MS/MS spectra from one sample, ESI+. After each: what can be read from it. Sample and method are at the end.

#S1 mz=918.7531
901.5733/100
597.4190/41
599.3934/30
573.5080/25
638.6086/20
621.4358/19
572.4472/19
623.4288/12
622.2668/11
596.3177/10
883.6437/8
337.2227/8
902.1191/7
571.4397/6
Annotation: Ion formula probably C59H100NO6+. Some main peaks are unassigned, so the spectrum may be mixed. tR 21.1 min.

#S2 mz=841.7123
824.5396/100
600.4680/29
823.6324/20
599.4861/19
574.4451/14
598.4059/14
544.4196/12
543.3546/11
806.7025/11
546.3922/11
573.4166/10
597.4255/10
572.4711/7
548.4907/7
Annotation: Ion formula probably C53H94NO6+. The selected precursor is its M+1 isotope peak. tR 21.1 min.

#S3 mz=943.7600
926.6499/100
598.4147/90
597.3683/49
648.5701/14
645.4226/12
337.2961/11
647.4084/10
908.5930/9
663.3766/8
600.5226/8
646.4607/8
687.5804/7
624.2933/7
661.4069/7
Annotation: Ion formula probably C61H100NO6+. The selected precursor is its M+1 isotope peak. tR 21.1 min.

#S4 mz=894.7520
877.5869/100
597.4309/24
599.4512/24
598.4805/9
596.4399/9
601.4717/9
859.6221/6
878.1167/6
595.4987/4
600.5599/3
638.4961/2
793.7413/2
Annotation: Ion formula probably C57H100NO6+. A better scan would help confirm this. Some main peaks are unassigned, so the spectrum may be mixed. tR 21.2 min.

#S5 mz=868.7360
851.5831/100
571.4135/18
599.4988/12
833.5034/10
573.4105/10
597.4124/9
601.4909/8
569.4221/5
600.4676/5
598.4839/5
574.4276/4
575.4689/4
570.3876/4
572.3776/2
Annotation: Ion formula probably C55H98NO6+. A better scan would help confirm this. Some main peaks are unassigned, so the spectrum may be mixed. tR 21.2 min.

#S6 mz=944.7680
927.6516/100
599.4473/62 <C41H59O3+>
598.4544/31
647.4271/24 <C41H59O6+>
597.4212/16
649.5551/16 <C44H73O3+>
337.2773/10
909.8224/8
648.3790/6
623.4548/6
645.4377/5
312.3093/5
622.3334/5
293.3506/5
Annotation: Ion formula probably C61H102NO6+. Estimated probability 0.57. tR 21.2 min.

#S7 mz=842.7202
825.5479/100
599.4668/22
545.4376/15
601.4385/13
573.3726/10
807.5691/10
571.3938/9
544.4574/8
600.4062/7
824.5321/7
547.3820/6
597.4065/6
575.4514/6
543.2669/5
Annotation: Ion formula probably C53H96NO6+. A better scan would help confirm this. Some main peaks are unassigned, so the spectrum may be mixed. tR 21.3 min.

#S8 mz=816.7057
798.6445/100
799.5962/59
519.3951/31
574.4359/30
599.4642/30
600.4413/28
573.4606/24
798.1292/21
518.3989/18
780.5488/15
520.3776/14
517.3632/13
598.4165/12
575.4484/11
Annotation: Ion formula probably C51H94NO6+. A better scan would help confirm this. Some main peaks are unassigned, so the spectrum may be mixed. tR 21.4 min.

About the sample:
Source: Mus musculus
MS platform: LTQ-FT Thermo Scientific
Genotype: wild type
Material: hepatocyte lipid droplets
Method: TG positive mode LC-MS, LTQ ion trap
Treatment: fasted, normal chow diet
Project: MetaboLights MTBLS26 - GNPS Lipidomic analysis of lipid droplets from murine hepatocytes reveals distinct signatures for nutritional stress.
